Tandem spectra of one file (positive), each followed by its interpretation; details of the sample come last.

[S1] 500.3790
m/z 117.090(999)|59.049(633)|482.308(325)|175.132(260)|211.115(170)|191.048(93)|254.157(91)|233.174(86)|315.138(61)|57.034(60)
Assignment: [M+NH4]+ of C24H50O9; best candidate, uncertain: PPG (8), CC(O)COC(C)COC(C)COC(C)COC(C)COC(C)COC(C)COC(C)CO. Eluted at 7.1 min.
Peak assignments: 57.034: C3H5O+ | 59.049: C3H7O+ | 117.090: C6H13O2+ | 175.132: C9H19O3+ | 233.174: C12H25O4+
Structure candidates for C24H50O9 [M+NH4]+, most likely first: 69% PPG (8), CC(O)COC(C)COC(C)COC(C)COC(C)COC(C)COC(C)COC(C)CO | 6% CC(O)COC(C)COC(C)COC(C)COCC(C)OCC(C)OCC(C)OCC(C)O | 25% not listed

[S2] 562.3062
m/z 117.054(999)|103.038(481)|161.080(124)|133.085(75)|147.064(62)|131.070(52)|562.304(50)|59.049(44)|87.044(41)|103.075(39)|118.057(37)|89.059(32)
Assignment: [M+NH4]+ of C23H44O14; best candidate, uncertain: COC(=O)COCCOCCOCCOCCOCCOCCOCCOCCOCCOCC(=O)O. Likely class: Carboxylic acids and derivatives. Eluted at 4.6 min.
Peak assignments: 59.049: C3H7O+ | 87.044: C4H7O2+ | 103.038: C4H7O3+ | 117.054: C5H9O3+ | 131.070: C6H11O3+ | 133.085: C6H13O3+ | 147.064: C6H11O4+ | 161.080: C7H13O4+ | 562.304: C23H48NO14+ (precursor)
Structure candidates for C23H44O14 [M+NH4]+, most likely first: 63% COC(=O)COCCOCCOCCOCCOCCOCCOCCOCCOCCOCC(=O)O | 37% not listed

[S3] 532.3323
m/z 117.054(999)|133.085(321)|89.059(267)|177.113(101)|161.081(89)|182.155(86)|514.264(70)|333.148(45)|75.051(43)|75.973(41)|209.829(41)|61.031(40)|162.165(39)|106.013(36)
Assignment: [M+NH4]+ of C23H46O12; best candidate, uncertain: CCOC(=O)CCOCCOCCOCCOCCOCCOCCOCCOCCOCCO. This scan alone may not settle the call. Eluted at 4.3 min.
Peak assignments: 89.059: C4H9O2+ | 117.054: C5H9O3+ | 133.085: C6H13O3+ | 161.081: C7H13O4+
Structure candidates for C23H46O12 [M+NH4]+, most likely first: 59% CCOC(=O)CCOCCOCCOCCOCCOCCOCCOCCOCCOCCO | 5% OCCOCCOCCOCCOCCOCCOCCOCCOCCOCCOCC1CO1 | 36% not listed

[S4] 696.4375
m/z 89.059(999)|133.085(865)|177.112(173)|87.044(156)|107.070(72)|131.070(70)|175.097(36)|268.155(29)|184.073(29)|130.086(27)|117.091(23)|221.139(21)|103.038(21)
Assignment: [M+NH4]+ of C30H62O16, probably HO-PEG15-OH, OCCOCCOCCOCCOCCOCCOCCOCCOCCOCCOCCOCCOCCOCCOCCO. Eluted at 4.4 min.
Peak assignments: 87.044: C4H7O2+ | 89.059: C4H9O2+ (*CCOCCO) | 107.070: C4H11O3+ (*OCCOCCO) | 131.070: C6H11O3+ | 133.085: C6H13O3+ (*CCOCCOCCO) | 177.112: C8H17O4+ (*CCOCCOCCOCCO)
Structure candidates for C30H62O16 [M+NH4]+, most likely first: 89% HO-PEG15-OH, OCCOCCOCCOCCOCCOCCOCCOCCOCCOCCOCCOCCOCCOCCOCCO | 11% not listed

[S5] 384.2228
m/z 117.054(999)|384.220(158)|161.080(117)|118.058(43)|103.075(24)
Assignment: [M+NH4]+ of C16H30O9; best candidate, uncertain: CCOC(=O)CCOCCOCCOCCOCCOCC(=O)OC. Likely class: Carboxylic acids and derivatives. Eluted at 4.3 min.
Peak assignments: 117.054: C5H9O3+ | 161.080: C7H13O4+ | 384.220: C16H34NO9+ (precursor)
Structure candidates for C16H30O9 [M+NH4]+, most likely first: 66% CCOC(=O)CCOCCOCCOCCOCCOCC(=O)OC | 34% not listed

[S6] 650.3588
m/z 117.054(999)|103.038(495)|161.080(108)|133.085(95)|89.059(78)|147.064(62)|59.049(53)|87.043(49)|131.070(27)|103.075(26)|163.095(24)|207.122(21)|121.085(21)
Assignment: [M+NH4]+ of C27H52O16, probably COC(=O)COCCOCCOCCOCCOCCOCCOCCOCCOCCOCCOCCOCC(=O)O. Likely class: Carboxylic acids and derivatives. Eluted at 4.8 min.
Peak assignments: 59.049: C3H7O+ | 87.043: C4H7O2+ | 89.059: C4H9O2+ | 103.038: C4H7O3+ | 117.054: C5H9O3+ (*CCOCC(=O)OC) | 133.085: C6H13O3+ | 147.064: C6H11O4+ | 161.080: C7H13O4+ (*CCOCCOCC(=O)OC)
Structure candidates for C27H52O16 [M+NH4]+, most likely first: 71% COC(=O)COCCOCCOCCOCCOCCOCCOCCOCCOCCOCCOCCOCC(=O)O | 29% not listed

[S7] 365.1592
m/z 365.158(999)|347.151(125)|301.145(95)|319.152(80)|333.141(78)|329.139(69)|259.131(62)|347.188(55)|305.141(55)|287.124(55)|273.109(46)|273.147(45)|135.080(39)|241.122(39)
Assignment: Composition C19H25O7+; not identified further. This scan alone may not settle the call. Eluted at 5.1 min.

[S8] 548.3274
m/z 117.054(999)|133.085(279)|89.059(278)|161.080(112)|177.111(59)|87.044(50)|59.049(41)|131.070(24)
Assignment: [M+NH4]+ of C23H46O13, probably COC(=O)COCCOCCOCCOCCOCCOCCOCCOCCOCCOCCO. Eluted at 4.5 min.
Peak assignments: 59.049: C3H7O+ | 87.044: C4H7O2+ | 89.059: C4H9O2+ (*CCOCCO) | 117.054: C5H9O3+ | 133.085: C6H13O3+ (*CCOCCOCCO) | 161.080: C7H13O4+ | 177.111: C8H17O4+ (*CCOCCOCCOCCO)
Structure candidates for C23H46O13 [M+NH4]+, most likely first: 73% COC(=O)COCCOCCOCCOCCOCCOCCOCCOCCOCCOCCO | 4% O=C(O)CCOCCOCCOCCOCCOCCOCCOCCOCCOCCOCCO | 23% not listed

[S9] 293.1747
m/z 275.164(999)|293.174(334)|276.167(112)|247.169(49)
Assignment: Ion C17H25O4+, likely [M+H]+ of C17H24O4; structure open. Eluted at 8.2 min.
Peak assignments: 247.169: C16H23O2+ (CH2O2 lost) | 275.164: C17H23O3+ (H2O lost) | 293.174: C17H25O4+ (precursor)

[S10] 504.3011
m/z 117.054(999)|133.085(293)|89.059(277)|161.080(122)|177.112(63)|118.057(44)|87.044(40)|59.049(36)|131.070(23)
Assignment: [M+NH4]+ of C21H42O12, probably COC(=O)COCCOCCOCCOCCOCCOCCOCCOCCOCCO. Likely class: Carboxylic acids and derivatives. Eluted at 4.3 min.
Peak assignments: 89.059: C4H9O2+ (*CCOCCO) | 117.054: C5H9O3+ | 133.085: C6H13O3+ (*CCOCCOCCO) | 161.080: C7H13O4+ | 177.112: C8H17O4+ (*CCOCCOCCOCCO)
Structure candidates for C21H42O12 [M+NH4]+, most likely first: 79% COC(=O)COCCOCCOCCOCCOCCOCCOCCOCCOCCO | 21% not listed

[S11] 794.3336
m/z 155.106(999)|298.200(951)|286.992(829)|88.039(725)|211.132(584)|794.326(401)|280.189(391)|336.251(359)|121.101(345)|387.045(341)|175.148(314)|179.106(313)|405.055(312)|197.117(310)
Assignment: Low-mass fragments fit 155.106 C9H15O2+, 121.101 C9H13+, 88.039 C3H6NO2+. Eluted at 7.7 min.

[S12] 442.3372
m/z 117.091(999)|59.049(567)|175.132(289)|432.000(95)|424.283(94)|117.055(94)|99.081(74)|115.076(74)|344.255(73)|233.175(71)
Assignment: [M+NH4]+ of C21H44O8, probably PPG (7), CC(O)COC(C)COC(C)COC(C)COC(C)COC(C)COC(C)CO. Eluted at 6.5 min.
Peak assignments: 59.049: C3H7O+ | 99.081: C6H11O+ | 115.076: C6H11O2+ | 117.055: C5H9O3+ | 117.091: C6H13O2+ | 175.132: C9H19O3+ | 233.175: C12H25O4+
Structure candidates for C21H44O8 [M+NH4]+, most likely first: 84% PPG (7), CC(O)COC(C)COC(C)COC(C)COC(C)COC(C)COC(C)CO | 3% CC(O)COCC(C)OCC(C)OCC(C)OCC(C)OCC(C)OCC(C)O | 13% not listed

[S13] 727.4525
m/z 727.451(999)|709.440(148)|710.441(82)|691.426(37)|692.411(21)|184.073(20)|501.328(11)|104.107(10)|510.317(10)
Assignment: Ion C41H63N2O9+, likely [M+H]+ of C41H62N2O9; structure open. Eluted at 7.6 min.
Peak assignments: 104.107: C5H14NO+ | 184.073: C9H12O4+• | 692.411: C41H58NO8+ (H2O + NH3 lost) | 709.440: C41H61N2O8+ (H2O lost) | 727.451: C41H63N2O9+ (precursor)

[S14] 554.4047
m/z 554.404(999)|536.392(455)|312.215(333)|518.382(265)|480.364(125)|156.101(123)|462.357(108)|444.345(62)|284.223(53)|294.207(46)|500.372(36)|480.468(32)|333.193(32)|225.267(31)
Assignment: Ion C31H56NO7+, likely [M+H]+ of C31H55NO7; structure open. Eluted at 7.2 min.
Peak assignments: 156.101: C8H14NO2+ | 312.215: C17H30NO4+ | 444.345: C28H46NO3+ | 462.357: C28H48NO4+ (C3H8O3 lost) | 500.372: C31H50NO4+ (3 H2O lost) | 518.382: C31H52NO5+ (2 H2O lost) | 536.392: C31H54NO6+ (H2O lost) | 554.404: C31H56NO7+ (precursor)

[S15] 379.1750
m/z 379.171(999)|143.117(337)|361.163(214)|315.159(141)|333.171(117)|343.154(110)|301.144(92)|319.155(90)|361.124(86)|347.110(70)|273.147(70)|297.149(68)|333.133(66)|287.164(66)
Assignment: Neutral losses: H2O to 361.163, CH2O2 + H2O to 315.159. Low-mass fragments fit 143.117 C7H15N2O+. Eluted at 5.4 min.

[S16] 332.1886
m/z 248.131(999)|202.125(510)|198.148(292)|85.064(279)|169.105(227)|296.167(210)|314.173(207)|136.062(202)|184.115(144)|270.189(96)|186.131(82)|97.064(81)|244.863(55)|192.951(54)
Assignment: Ion C16H30NO4S+, likely [M+H]+ of C16H29NO4S; structure open. Eluted at 6.1 min.
Peak assignments: 85.064: C5H9O+ | 97.064: C6H9O+ | 169.105: C10H17S+ | 184.115: C10H18NS+ | 186.131: C10H20NS+ | 198.148: C11H20NO2+ | 202.125: C10H20NOS+ | 248.131: C11H22NO3S+ (C5H8O lost) | 270.189: C15H28NOS+ (CH2O3 lost) | 296.167: C16H26NO2S+ (2 H2O lost)

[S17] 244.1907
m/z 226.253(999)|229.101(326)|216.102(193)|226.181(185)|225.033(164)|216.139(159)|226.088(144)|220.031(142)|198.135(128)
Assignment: Composition C13H26NO3+; not identified further. This scan alone may not settle the call. Eluted at 6.4 min.

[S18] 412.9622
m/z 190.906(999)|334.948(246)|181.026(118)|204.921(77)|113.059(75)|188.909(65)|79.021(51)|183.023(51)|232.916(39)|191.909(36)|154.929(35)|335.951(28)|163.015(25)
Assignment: Reads as inorganic or metal-containing ion. Eluted at 5.7 min.

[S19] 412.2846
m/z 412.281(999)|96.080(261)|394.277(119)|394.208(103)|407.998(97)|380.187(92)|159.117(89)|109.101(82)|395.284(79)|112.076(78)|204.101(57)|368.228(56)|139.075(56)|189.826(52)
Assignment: Composition C26H38NO3+; not identified further. This scan alone may not settle the call. Eluted at 8.3 min.

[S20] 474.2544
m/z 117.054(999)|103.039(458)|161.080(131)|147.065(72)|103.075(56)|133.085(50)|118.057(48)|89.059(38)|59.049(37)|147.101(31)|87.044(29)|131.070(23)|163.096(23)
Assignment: [M+NH4]+ of C19H36O12, probably COC(=O)COCCOCCOCCOCCOCCOCCOCCOCC(=O)O. Eluted at 4.2 min.
Peak assignments: 103.039: C4H7O3+ | 103.075: C5H11O2+ | 117.054: C5H9O3+ (*CCOCC(=O)OC) | 133.085: C6H13O3+ | 147.065: C6H11O4+ | 161.080: C7H13O4+ (*CCOCCOCC(=O)OC)
Structure candidates for C19H36O12 [M+NH4]+, most likely first: 72% COC(=O)COCCOCCOCCOCCOCCOCCOCCOCC(=O)O | 28% not listed

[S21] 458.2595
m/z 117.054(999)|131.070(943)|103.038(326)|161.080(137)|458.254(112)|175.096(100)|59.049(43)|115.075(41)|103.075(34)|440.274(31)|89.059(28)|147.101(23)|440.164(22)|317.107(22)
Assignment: [M+NH4]+ of C19H36O11; a weak lead is COC(=O)CCOCCOCCOCCOCCOCCOCCOCC(=O)OC or something close to it. Likely class: Carboxylic acids and derivatives. Eluted at 5.4 min.
Peak assignments: 59.049: C3H7O+ | 103.038: C4H7O3+ | 115.075: C6H11O2+ | 117.054: C5H9O3+ | 131.070: C6H11O3+ | 161.080: C7H13O4+ | 175.096: C8H15O4+ | 458.254: C19H40NO11+ (precursor)
Structure candidates, most likely first: 11% NOCCOCCOCCOCCOCCOCCOCCOCCOCCC(=O)O as [M+H]+ | 4% COC(=O)CCOCCOCCOCCOCCOCCOCCOCC(=O)OC as [M+NH4]+ | 85% not listed

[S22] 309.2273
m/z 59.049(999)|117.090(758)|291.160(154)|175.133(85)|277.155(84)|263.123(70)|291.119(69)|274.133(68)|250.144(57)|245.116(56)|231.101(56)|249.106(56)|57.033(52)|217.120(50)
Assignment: Ion C15H33O6+, likely [M+H]+ of C15H32O6; structure open. This scan alone may not settle the call. Eluted at 5.0 min.
Peak assignments: 57.033: C3H5O+ | 59.049: C3H7O+ | 117.090: C6H13O2+ | 175.133: C9H19O3+
Structure candidates for C15H32O6 [M+H]+, most likely first: 30% PPG (5), CC(O)COC(C)COC(C)COC(C)COC(C)CO | 19% CC(O)COC(C)COCC(C)OCC(C)OCC(C)O | 4% CC(O)COCC(C)OC(C)COCC(C)OC(C)CO | 47% not listed

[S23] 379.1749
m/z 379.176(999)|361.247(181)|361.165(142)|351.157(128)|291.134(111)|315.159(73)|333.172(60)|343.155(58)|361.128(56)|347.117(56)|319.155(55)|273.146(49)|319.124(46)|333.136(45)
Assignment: Composition C20H27O7+; not identified further. This scan alone may not settle the call. Eluted at 5.1 min.

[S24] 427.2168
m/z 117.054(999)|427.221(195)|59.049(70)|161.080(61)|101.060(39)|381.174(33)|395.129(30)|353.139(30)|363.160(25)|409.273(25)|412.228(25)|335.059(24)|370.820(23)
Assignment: Ion C18H35O11+, likely [M+H]+ of C18H34O11; structure open. Eluted at 4.7 min.
Peak assignments: 59.049: C3H7O+ | 117.054: C5H9O3+ | 161.080: C7H13O4+
Structure candidates for C18H34O11 [M+H]+, most likely first: 39% COC(=O)COCCOCCOCCOCCOCCOCCOCC(=O)OC | 27% O=C(O)CCOCCOCCOCCOCCOCCOCCOCCC(=O)O | 34% not listed

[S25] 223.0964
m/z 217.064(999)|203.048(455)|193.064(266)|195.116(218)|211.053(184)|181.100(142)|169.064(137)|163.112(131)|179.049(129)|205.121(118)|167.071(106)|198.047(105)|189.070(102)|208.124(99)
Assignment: Composition C12H15O4+; not identified further. This scan alone may not settle the call. Eluted at 7.8 min.

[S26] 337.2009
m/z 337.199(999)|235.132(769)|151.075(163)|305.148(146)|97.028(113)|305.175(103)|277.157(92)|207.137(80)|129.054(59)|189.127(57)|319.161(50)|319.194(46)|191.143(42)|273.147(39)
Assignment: Ion C19H29O5+, likely [M+H]+ of C19H28O5; structure open. Eluted at 6.4 min.
Peak assignments: 97.028: C5H5O2+ | 129.054: C6H9O3+ | 151.075: C9H11O2+ | 189.127: C13H17O+ | 191.143: C13H19O+ | 207.137: C13H19O2+ | 235.132: C14H19O3+ | 273.147: C17H21O3+ (C2H8O2 lost) | 337.199: C19H29O5+ (precursor)

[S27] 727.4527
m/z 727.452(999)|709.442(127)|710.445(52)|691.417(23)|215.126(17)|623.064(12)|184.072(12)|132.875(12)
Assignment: Ion C41H63N2O9+, likely [M+H]+ of C41H62N2O9; structure open. This scan alone may not settle the call. Eluted at 7.8 min.
Peak assignments: 709.442: C41H61N2O8+ (H2O lost) | 727.452: C41H63N2O9+ (precursor)

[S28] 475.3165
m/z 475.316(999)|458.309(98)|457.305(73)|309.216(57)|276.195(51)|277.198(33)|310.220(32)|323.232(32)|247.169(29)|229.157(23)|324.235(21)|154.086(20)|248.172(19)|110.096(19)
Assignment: Composition C27H43N2O5+; not identified further. Eluted at 6.3 min.
Peak assignments: 110.096: C7H12N+ | 154.086: C8H12NO2+ | 247.169: C16H23O2+ | 276.195: C17H26NO2+ | 309.216: C17H29N2O3+ | 323.232: C18H31N2O3+ | 457.305: C27H41N2O4+ (H2O lost) | 475.316: C27H43N2O5+ (precursor)

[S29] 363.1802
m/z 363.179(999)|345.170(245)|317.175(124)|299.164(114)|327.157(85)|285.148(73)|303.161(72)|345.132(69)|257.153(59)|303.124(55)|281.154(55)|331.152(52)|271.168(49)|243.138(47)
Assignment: Ion C20H27O6+, likely [M+H]+ of C20H26O6; structure open. Eluted at 6.2 min.

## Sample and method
Source given for the study: environmental samples
Mass spectrometer: LTQ Orbitrap Elite
Preparation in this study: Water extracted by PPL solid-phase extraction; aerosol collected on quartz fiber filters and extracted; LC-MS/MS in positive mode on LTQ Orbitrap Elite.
Setting: surf zone
Latitude and longitude as deposited: 32.58 N, 117.13 W
Material: seawater or river water
Extract: PPL solid-phase extraction
Method: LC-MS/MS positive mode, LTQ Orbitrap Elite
Site: Imperial Beach
Data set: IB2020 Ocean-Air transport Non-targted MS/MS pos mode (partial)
